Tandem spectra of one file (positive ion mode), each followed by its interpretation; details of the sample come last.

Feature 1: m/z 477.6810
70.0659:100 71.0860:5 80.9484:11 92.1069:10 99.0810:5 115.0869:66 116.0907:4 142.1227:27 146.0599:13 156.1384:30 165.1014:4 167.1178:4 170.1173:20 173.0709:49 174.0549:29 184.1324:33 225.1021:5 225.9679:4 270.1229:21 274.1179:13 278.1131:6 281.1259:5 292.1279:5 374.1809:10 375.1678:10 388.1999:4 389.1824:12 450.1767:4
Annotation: Fragments with one fitting formula: 156.1384 C9H18NO+, 142.1227 C8H16NO+, 115.0869 C5H11N2O+, 70.0659 C4H8N+. tR 11.0 min.

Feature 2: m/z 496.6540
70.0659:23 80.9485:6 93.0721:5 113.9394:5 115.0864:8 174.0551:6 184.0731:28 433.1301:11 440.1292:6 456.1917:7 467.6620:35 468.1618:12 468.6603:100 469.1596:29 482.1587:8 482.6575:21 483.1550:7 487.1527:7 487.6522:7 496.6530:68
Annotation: Fragments with one fitting formula: 115.0864 C5H11N2O+, 70.0659 C4H8N+. tR 11.0 min.

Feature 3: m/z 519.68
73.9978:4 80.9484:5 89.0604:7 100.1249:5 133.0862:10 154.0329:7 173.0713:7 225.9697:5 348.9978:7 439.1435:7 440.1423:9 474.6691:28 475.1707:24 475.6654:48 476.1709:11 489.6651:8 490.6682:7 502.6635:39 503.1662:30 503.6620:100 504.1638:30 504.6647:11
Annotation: Fragments with one fitting formula: 133.0862 C6H13O3+, 89.0604 C4H9O2+. tR 11.0 min.

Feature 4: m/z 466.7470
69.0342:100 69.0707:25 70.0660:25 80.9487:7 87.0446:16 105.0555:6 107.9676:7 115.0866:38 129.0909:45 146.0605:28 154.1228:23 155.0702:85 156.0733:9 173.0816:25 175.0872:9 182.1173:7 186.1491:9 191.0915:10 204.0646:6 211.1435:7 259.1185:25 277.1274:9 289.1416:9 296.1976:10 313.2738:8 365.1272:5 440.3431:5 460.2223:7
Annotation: Fragments with one fitting formula: 173.0816 C8H13O4+, 154.1228 C9H16NO+, 129.0909 C7H13O2+, 115.0866 C5H11N2O+, 105.0555 C4H9O3+, 87.0446 C4H7O2+, 69.0342 C4H5O+. tR 11.0 min.

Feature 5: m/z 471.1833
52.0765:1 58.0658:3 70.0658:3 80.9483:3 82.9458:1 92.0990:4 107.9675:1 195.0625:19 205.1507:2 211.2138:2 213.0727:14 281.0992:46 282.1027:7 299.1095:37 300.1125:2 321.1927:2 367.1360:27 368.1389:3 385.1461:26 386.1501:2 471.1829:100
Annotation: Fragments with one fitting formula: 70.0658 C4H8N+, 58.0658 C3H8N+. tR 11.1 min.

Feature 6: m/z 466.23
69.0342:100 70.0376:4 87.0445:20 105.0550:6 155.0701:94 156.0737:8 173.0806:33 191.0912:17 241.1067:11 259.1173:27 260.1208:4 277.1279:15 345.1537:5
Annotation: Fragments with one fitting formula: 105.0550 C4H9O3+, 87.0445 C4H7O2+, 69.0342 C4H5O+. tR 11.1 min.

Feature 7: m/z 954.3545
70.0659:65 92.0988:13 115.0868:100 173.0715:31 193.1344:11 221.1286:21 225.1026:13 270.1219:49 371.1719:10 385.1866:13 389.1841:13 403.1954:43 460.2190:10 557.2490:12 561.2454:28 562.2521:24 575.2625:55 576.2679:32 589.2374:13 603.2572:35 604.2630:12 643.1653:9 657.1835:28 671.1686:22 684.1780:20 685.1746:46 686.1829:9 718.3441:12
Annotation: Fragments with one fitting formula: 115.0868 C5H11N2O+, 70.0659 C4H8N+. tR 11.1 min.

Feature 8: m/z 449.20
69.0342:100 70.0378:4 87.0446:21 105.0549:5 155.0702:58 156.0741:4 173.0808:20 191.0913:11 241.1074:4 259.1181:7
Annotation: Fragments with one fitting formula: 105.0549 C4H9O3+, 87.0446 C4H7O2+, 69.0342 C4H5O+. tR 11.1 min.

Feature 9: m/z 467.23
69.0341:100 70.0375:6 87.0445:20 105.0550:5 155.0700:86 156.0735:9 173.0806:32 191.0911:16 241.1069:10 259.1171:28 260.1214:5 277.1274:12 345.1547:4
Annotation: Tentative composition C20H36NO11+. What was isolated is the M+1 isotope of that ion. (p = 0.65). tR 11.1 min.

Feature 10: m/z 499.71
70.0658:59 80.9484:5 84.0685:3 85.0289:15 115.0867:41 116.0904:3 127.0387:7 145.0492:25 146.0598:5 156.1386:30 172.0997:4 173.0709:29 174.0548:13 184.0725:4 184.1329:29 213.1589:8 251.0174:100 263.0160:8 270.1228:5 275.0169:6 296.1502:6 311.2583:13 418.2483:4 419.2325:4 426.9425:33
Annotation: Fragments with one fitting formula: 156.1386 C9H18NO+, 115.0867 C5H11N2O+, 85.0289 C4H5O2+, 70.0658 C4H8N+. tR 11.1 min.

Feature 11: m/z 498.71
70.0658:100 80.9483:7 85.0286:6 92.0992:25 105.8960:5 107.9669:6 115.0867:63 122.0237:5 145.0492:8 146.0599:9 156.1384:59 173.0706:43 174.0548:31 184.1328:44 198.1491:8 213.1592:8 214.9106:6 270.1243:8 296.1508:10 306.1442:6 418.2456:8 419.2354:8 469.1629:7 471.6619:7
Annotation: Fragments with one fitting formula: 156.1384 C9H18NO+, 115.0867 C5H11N2O+, 85.0286 C4H5O2+, 70.0658 C4H8N+. tR 11.2 min.

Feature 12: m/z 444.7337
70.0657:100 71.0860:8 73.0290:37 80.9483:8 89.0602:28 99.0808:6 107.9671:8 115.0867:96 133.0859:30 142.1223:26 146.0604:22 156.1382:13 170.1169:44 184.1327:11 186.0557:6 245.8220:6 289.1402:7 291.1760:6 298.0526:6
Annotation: Fragments with one fitting formula: 133.0859 C6H13O3+, 115.0867 C5H11N2O+, 99.0808 C6H11O+, 89.0602 C4H9O2+, 73.0290 C3H5O2+, 71.0860 C5H11+, 70.0657 C4H8N+. tR 11.2 min.

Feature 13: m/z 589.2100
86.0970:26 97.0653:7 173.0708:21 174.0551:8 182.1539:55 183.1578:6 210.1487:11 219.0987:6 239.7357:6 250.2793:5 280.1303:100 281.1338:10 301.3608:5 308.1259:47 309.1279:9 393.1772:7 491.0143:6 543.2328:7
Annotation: Fragments with one fitting formula: 97.0653 C6H9O+, 86.0970 C5H12N+. tR 11.2 min.

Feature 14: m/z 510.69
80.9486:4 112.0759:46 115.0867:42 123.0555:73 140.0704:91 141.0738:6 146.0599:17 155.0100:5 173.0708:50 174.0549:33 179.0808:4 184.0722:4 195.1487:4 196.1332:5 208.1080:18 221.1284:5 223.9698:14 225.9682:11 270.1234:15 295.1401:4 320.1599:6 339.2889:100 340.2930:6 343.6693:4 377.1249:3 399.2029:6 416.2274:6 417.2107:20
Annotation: Fragments with one fitting formula: 123.0555 C6H7N2O+, 115.0867 C5H11N2O+, 112.0759 C6H10NO+. tR 11.2 min.

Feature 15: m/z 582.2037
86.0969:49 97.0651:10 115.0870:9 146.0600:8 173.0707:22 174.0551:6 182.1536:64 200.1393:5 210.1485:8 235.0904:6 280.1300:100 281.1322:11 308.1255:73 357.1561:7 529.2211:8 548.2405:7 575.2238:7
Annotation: Fragments with one fitting formula: 146.0600 C9H8NO+, 115.0870 C5H11N2O+, 97.0651 C6H9O+, 86.0969 C5H12N+. tR 11.2 min.

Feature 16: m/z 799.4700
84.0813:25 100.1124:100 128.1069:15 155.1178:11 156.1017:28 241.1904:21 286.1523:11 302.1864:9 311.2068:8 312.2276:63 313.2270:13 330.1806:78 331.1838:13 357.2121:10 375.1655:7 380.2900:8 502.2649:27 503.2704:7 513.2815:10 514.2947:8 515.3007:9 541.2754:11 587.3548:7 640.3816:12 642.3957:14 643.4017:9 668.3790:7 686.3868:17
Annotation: Fragments with one fitting formula: 128.1069 C7H14NO+, 100.1124 C6H14N+, 84.0813 C5H10N+. tR 11.3 min.

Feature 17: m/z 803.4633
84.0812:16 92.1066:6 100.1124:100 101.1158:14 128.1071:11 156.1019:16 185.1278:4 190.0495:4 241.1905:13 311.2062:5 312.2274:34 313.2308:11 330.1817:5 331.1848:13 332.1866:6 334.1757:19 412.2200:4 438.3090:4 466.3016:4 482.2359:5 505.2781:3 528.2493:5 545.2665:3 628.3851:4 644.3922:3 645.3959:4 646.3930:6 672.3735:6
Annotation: Fragments with one fitting formula: 156.1019 C8H14NO2+, 128.1071 C7H14NO+, 100.1124 C6H14N+, 84.0812 C5H10N+. tR 11.3 min.

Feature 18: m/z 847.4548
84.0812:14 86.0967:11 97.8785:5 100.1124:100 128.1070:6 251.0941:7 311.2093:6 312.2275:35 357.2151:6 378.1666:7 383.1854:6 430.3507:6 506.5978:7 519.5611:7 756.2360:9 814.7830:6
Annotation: Fragments with one fitting formula: 128.1070 C7H14NO+, 100.1124 C6H14N+, 86.0967 C5H12N+, 84.0812 C5H10N+. tR 11.3 min.

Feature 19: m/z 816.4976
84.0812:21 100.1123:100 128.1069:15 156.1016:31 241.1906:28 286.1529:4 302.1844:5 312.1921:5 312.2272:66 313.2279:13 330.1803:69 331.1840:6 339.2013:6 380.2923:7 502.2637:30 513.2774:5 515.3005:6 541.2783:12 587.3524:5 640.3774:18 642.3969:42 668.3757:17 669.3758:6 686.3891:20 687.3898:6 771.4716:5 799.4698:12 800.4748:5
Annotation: Fragments with one fitting formula: 128.1069 C7H14NO+, 100.1123 C6H14N+, 84.0812 C5H10N+. tR 11.3 min.

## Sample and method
Source: Theonella swinhoei
Instrument: Q Exactive
Preparation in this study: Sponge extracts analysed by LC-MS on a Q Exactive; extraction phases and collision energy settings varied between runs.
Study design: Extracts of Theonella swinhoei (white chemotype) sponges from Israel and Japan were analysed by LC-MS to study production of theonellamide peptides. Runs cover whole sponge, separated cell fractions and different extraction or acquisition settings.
Run details: material: sponge tissue
Project: Theonella swinhoei (white chemotype)
